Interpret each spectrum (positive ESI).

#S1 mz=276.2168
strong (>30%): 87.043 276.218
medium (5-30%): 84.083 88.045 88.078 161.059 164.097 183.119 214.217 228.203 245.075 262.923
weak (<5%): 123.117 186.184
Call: Best ion formula, uncertain: C14H30NO4+. Eluted at 2.8 min.

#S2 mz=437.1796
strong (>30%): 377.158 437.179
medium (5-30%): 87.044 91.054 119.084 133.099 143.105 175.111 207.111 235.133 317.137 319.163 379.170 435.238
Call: Composition C20H30NaO9+; not identified further. A better scan would help confirm this. Eluted at 2.9 min.

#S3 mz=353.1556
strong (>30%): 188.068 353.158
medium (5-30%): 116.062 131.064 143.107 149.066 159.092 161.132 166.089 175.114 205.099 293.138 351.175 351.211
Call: Best ion formula, uncertain: C16H26NaO7+. A better scan would help confirm this. Eluted at 2.8 min.

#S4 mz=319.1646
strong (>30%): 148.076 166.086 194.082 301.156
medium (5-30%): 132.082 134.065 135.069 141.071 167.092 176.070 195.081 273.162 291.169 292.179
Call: Ion C17H23N2O4+, likely [M+H]+ of C17H22N2O4; structure open. A better scan would help confirm this. Eluted at 2.5 min.
Chance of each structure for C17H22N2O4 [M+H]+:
0.31 CCc1c(Cc2[nH]c(C(=O)O)c(C)c2CC)[nH]c(C(=O)O)c1C
0.03 CCc1c(Cc2[nH]c(C(=O)O)c(CC)c2C)[nH]c(C(=O)O)c1C
0.66 other

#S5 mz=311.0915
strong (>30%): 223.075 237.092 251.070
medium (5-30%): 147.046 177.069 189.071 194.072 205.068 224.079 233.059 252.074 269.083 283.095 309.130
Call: Composition C18H15O5+; not identified further. A better scan would help confirm this. Eluted at 2.6 min.

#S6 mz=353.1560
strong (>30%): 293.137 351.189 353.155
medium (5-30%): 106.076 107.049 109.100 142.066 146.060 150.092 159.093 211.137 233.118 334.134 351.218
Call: Best ion formula, uncertain: C16H26NaO7+. A better scan would help confirm this. Much of the strong signal is not assigned to this ion. Eluted at 2.8 min.

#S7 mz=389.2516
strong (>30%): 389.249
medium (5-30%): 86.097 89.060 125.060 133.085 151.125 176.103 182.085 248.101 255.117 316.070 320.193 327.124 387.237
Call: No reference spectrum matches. No confident formula. By mass alone: 125.060 C7H9O2+, 89.060 C4H9O2+. Commonly read as 89.060 (polyethylene glycol unit), though other structures fit. Eluted at 2.5 min.

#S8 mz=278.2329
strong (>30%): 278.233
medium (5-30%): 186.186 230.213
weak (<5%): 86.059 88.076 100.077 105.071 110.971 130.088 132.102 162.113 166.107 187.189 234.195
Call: Composition C14H32NO4+; not identified further. A better scan would help confirm this. Eluted at 2.6 min.

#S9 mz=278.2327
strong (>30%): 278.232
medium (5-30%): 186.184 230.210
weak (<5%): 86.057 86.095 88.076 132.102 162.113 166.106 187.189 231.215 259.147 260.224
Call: Ion C14H32NO4+, likely [M+H]+ of C14H31NO4; structure open. Eluted at 2.6 min.
Chance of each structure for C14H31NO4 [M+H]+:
0.22 3-[2,3-dihydroxypropyl(octyl)amino]propane-1,2-diol, CCCCCCCCN(CC(O)CO)CC(O)CO
0.14 CCCCCCCC[N+]([O-])(CCO)CCOCCO (in silico)
0.64 other

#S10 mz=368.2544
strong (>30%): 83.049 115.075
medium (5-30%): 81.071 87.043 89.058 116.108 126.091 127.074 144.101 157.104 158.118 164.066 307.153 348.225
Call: Ion C19H34N3O4+, likely [M+H]+ of C19H33N3O4; structure open. Eluted at 2.9 min.

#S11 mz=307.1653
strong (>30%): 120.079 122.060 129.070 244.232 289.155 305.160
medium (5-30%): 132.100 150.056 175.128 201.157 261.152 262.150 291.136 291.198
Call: Best ion formula, uncertain: C16H23N2O4+. Eluted at 2.5 min.

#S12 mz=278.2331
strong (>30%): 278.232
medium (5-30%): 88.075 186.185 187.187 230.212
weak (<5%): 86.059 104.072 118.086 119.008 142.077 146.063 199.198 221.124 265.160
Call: Composition C14H32NO4+; not identified further. A better scan would help confirm this. Eluted at 2.6 min.
Chance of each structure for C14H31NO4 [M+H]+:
0.18 3-[2,3-dihydroxypropyl(octyl)amino]propane-1,2-diol, CCCCCCCCN(CC(O)CO)CC(O)CO
0.12 CCCCCCCC[N+]([O-])(CCO)CCOCCO (in silico)
0.70 other

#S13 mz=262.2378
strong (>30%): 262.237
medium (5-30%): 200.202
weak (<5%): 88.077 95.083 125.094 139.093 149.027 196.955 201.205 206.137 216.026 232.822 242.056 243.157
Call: Composition C14H32NO3+; not identified further. A better scan would help confirm this. Eluted at 2.5 min.

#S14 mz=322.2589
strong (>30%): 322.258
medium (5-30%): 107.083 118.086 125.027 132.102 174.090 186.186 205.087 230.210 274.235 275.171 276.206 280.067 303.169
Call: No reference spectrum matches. No confident formula. By mass alone: 132.102 C6H14NO2+, 118.086 C5H12NO2+. Eluted at 2.7 min.

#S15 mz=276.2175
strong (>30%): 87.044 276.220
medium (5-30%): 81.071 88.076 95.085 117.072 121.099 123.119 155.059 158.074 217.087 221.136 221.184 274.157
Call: Best ion formula, uncertain: C14H30NO4+. Eluted at 2.8 min.

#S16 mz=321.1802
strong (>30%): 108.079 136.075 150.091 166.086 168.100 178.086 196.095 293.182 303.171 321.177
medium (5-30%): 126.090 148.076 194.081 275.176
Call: Ion C17H25N2O4+, likely [M+H]+ of C17H24N2O4; structure open. Eluted at 2.6 min.

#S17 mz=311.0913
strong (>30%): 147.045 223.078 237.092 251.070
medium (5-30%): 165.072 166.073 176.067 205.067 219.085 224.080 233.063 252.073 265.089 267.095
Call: Composition C18H15O5+; not identified further. Much of the strong signal is not assigned to this ion. Eluted at 2.7 min.

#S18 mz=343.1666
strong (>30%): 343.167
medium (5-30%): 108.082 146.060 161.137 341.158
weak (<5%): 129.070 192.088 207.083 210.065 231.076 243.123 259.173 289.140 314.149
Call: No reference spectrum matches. No confident formula. By mass alone: 129.070 C10H9+. Eluted at 2.6 min.

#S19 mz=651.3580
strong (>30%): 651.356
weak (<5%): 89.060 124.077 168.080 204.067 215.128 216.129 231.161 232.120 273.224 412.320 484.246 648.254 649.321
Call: Composition C29H56NaO14+; not identified further. Another ion of the same compound would help confirm this. Eluted at 2.8 min.

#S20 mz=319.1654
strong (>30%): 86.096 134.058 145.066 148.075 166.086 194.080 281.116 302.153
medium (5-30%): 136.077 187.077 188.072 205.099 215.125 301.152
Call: Ion C17H23N2O4+, likely [M+H]+ of C17H22N2O4; structure open. Eluted at 2.5 min.

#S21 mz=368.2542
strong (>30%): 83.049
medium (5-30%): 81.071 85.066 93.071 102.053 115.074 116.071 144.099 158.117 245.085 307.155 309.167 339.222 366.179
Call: Best ion formula, uncertain: C19H34N3O4+. Eluted at 2.9 min.

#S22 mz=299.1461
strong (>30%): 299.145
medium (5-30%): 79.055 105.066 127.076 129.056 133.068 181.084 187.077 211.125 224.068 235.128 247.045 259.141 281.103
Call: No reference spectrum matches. No confident formula. By mass alone: 105.066 C3H9N2O2+, 79.055 C6H7+. Eluted at 2.5 min.

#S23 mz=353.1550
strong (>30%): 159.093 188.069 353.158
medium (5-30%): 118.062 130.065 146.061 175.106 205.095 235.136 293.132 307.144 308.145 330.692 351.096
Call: Best ion formula, uncertain: C16H26NaO7+. A better scan would help confirm this. Much of the strong signal is not assigned to this ion. Eluted at 2.8 min.

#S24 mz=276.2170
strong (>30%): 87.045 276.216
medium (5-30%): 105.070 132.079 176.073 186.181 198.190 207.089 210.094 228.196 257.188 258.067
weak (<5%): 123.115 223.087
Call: Composition C14H30NO4+; not identified further. A better scan would help confirm this. Eluted at 2.8 min.

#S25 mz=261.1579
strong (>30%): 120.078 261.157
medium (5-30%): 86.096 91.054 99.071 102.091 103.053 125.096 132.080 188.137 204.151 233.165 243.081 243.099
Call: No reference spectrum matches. No confident formula. By mass alone: 132.080 C9H10N+, 103.053 C8H7+, 86.096 C5H12N+. Commonly read as 86.096 (leucine or isoleucine immonium), though other structures fit. Eluted at 2.6 min.

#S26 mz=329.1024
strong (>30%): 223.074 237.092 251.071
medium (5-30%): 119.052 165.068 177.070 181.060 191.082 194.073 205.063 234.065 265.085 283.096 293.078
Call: Composition C18H17O6+; not identified further. Eluted at 2.7 min.

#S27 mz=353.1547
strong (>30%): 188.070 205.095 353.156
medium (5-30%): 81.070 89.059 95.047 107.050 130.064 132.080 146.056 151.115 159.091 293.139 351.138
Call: Best ion formula, uncertain: C16H26NaO7+. A better scan would help confirm this. Much of the strong signal is not assigned to this ion. Eluted at 2.8 min.

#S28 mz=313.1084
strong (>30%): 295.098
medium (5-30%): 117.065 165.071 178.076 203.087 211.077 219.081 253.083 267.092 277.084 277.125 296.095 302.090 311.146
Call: Best ion formula, uncertain: C18H17O5+. A better scan would help confirm this. Eluted at 2.5 min.

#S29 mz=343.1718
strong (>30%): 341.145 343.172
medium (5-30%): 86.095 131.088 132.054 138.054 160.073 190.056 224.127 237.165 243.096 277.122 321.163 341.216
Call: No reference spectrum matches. No confident formula. Eluted at 2.5 min.

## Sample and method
Organism or sample type: Homo sapiens
Instrument: maXis
Extract: 90% ethanol
Material: feces (swab extract)
Study: AMG 500 09202016
